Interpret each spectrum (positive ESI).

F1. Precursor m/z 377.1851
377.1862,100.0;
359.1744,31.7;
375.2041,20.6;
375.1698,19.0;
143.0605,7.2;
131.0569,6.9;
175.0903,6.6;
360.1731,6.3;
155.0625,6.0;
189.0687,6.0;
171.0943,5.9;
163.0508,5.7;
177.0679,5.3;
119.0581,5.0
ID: Neutral losses: H2O to 359.1744. Low-mass fragments fit 143.0605 C9H7N2+. Retention time: 65 s.

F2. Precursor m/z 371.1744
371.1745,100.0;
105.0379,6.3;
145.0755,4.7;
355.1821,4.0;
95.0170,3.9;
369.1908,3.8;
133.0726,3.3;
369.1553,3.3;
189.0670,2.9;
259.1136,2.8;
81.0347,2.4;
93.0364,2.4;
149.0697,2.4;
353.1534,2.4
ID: Low-mass fragments fit 145.0755 C9H9N2+. Retention time: 64 s.

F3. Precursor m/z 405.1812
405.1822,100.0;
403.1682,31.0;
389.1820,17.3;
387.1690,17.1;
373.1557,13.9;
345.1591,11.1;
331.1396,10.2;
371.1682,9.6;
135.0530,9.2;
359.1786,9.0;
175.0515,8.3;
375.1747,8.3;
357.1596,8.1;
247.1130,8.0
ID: Tentative composition C24H25N2O4+. A better scan would help confirm this. Retention time: 51 s.

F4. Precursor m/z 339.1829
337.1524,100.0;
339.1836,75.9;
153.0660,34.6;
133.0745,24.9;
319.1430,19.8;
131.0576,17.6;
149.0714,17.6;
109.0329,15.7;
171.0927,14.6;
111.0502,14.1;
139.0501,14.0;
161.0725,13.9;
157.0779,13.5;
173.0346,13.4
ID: Low-mass fragments fit 153.0660 C7H9N2O2+, 139.0501 C6H7N2O2+. Retention time: 32 s.

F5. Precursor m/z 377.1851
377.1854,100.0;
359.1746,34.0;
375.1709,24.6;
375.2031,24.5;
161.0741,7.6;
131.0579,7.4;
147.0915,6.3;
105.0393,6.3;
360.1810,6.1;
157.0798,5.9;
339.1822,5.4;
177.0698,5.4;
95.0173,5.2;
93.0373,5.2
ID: Neutral losses: H2O to 359.1746. Low-mass fragments fit 147.0915 C9H11N2+. Retention time: 63 s.

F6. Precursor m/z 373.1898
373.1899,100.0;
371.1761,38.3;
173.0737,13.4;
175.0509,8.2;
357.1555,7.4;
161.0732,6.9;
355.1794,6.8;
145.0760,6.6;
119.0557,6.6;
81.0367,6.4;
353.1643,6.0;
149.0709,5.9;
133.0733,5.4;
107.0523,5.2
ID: Neutral losses: H2O to 355.1794. Low-mass fragments fit 145.0760 C9H9N2+. Retention time: 46 s.

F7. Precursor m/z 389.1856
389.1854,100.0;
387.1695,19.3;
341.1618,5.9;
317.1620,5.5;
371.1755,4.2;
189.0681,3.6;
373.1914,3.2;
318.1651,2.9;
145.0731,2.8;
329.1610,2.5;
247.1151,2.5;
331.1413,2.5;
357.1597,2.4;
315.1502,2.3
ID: Tentative composition C24H25N2O3+. A better scan would help confirm this. Retention time: 64 s.

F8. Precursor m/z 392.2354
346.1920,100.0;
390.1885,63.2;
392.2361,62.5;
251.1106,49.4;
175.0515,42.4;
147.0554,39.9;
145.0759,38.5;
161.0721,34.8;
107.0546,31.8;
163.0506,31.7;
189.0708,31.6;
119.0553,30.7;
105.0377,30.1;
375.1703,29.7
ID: Neutral losses: C2H6O to 346.1920. Low-mass fragments fit 145.0759 C9H9N2+. Retention time: 33 s.

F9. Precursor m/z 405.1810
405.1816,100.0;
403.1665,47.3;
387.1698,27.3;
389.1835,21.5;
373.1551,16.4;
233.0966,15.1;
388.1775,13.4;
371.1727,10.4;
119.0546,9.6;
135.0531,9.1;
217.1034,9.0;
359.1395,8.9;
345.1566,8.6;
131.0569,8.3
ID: Tentative composition C24H25N2O4+. A better scan would help confirm this. Retention time: 46 s.

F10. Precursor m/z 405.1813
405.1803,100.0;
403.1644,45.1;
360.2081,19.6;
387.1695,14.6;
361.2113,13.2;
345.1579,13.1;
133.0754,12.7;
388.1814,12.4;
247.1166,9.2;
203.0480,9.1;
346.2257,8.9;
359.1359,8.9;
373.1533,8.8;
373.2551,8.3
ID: Tentative composition C24H25N2O4+. A better scan would help confirm this. Retention time: 39 s.

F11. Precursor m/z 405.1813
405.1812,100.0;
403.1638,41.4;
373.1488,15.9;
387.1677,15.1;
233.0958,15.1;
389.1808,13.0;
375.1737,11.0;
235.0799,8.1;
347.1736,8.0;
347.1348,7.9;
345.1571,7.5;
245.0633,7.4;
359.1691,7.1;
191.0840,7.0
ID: Tentative composition C24H25N2O4+. A better scan would help confirm this. Retention time: 48 s.

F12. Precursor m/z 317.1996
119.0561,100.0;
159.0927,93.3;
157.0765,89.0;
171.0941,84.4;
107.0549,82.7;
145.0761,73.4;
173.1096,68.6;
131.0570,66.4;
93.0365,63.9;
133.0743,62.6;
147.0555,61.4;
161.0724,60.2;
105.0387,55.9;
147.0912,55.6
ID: Low-mass fragments fit 147.0912 C9H11N2+, 145.0761 C9H9N2+. Retention time: 37 s.

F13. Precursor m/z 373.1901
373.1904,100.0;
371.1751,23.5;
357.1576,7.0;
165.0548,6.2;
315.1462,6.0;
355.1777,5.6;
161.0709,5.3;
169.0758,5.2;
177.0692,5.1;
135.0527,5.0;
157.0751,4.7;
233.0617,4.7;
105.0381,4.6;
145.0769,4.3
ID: Neutral losses: H2O to 355.1777. Retention time: 43 s.

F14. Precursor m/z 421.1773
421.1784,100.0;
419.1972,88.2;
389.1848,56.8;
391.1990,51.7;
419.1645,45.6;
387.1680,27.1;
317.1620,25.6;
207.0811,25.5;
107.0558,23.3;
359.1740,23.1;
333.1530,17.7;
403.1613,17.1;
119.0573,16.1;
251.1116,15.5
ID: Unassigned. Retention time: 53 s.

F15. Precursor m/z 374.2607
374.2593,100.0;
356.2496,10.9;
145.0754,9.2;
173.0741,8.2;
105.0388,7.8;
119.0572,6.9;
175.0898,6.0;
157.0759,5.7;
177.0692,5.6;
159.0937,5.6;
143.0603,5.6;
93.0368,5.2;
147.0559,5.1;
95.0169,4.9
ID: Neutral losses: H2O to 356.2496. Low-mass fragments fit 143.0603 C9H7N2+. Retention time: 58 s.

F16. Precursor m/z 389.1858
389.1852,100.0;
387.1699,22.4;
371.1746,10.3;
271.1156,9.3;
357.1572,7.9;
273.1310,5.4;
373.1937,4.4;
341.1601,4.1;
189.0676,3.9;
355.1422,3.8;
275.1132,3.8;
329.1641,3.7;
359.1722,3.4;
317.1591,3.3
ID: Tentative composition C24H25N2O3+. A better scan would help confirm this. Retention time: 49 s.

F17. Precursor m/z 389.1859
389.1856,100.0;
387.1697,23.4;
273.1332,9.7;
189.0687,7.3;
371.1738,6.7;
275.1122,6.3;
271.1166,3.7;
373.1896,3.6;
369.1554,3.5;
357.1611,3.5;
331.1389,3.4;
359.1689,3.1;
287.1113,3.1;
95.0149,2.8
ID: Tentative composition C24H25N2O3+. Retention time: 48 s.

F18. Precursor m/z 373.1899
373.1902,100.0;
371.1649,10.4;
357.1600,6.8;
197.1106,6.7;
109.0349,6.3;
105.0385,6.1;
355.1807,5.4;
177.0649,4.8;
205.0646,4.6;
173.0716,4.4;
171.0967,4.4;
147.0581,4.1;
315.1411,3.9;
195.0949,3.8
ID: No confident match or formula. Retention time: 45 s.

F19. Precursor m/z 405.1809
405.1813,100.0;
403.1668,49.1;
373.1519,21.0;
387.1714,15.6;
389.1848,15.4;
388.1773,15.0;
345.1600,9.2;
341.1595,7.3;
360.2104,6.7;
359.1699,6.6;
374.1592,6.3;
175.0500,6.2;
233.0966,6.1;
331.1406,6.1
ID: Tentative composition C24H25N2O4+. A better scan would help confirm this. Retention time: 45 s.

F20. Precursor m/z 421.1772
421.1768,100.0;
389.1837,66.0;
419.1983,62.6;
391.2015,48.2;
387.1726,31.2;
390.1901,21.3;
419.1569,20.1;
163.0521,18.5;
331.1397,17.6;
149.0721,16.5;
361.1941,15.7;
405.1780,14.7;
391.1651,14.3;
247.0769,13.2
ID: Neutral losses: CH2O to 391.1651. Retention time: 52 s.

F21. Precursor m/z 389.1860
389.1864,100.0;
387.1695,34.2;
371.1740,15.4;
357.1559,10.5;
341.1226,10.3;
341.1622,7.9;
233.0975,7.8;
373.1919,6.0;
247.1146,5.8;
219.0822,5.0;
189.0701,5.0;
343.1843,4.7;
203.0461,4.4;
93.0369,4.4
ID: Tentative composition C24H25N2O3+. A better scan would help confirm this. Retention time: 61 s.

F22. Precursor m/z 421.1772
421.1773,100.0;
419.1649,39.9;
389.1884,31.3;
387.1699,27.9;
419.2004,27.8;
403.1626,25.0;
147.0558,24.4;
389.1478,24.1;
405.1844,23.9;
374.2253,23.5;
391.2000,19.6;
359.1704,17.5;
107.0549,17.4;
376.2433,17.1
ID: Tentative composition C24H25N2O5+. A better scan would help confirm this. Retention time: 34 s.

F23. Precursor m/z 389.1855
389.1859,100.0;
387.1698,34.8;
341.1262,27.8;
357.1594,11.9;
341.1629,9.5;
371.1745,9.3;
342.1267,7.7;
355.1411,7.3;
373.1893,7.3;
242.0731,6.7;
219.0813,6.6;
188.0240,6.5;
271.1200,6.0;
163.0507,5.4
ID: Tentative composition C24H25N2O3+. Retention time: 53 s.

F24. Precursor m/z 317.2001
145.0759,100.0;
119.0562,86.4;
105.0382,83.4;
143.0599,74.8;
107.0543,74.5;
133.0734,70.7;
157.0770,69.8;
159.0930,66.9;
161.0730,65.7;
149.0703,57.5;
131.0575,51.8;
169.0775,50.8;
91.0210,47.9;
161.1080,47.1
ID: Low-mass fragments fit 145.0759 C9H9N2+, 143.0599 C9H7N2+. Retention time: 40 s.

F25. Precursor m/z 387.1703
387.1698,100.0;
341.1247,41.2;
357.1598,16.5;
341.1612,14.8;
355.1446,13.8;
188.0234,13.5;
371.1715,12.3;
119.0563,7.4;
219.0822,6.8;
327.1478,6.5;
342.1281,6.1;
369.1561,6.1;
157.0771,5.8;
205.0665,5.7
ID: Tentative composition C24H23N2O3+. A better scan would help confirm this. Retention time: 58 s.

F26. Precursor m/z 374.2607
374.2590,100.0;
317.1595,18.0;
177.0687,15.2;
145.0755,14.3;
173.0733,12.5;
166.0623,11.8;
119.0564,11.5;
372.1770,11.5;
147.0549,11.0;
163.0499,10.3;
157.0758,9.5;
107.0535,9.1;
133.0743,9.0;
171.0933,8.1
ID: Low-mass fragments fit 145.0755 C9H9N2+. Retention time: 59 s.

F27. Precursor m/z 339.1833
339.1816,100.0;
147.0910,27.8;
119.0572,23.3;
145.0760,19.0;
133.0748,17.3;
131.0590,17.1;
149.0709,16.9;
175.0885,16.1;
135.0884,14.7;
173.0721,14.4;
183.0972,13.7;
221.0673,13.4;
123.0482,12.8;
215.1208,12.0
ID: Low-mass fragments fit 145.0760 C9H9N2+. Retention time: 49 s.

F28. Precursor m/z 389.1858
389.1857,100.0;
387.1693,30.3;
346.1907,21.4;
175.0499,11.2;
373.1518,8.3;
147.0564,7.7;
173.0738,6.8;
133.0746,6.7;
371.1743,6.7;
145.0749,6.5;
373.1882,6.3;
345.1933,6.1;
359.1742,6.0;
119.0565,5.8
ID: Neutral losses: H2O to 371.1743, CH2O to 359.1742. Retention time: 33 s.

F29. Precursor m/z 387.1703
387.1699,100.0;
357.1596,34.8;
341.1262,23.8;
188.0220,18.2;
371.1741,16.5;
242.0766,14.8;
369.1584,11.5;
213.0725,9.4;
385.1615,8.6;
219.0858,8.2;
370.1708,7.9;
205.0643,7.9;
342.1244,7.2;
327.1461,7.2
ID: Reads as metal adduct ion. Confidence 0.62. Retention time: 56 s.

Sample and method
Sample origin: Sarcophyton glaucum
Acquired on: maXis
Setting: marine, 5-30 m depth
Method: C18 reverse phase, ESI positive, maXis
Material: soft coral, dried
Extract: dichloromethane-methanol (1:1)
Data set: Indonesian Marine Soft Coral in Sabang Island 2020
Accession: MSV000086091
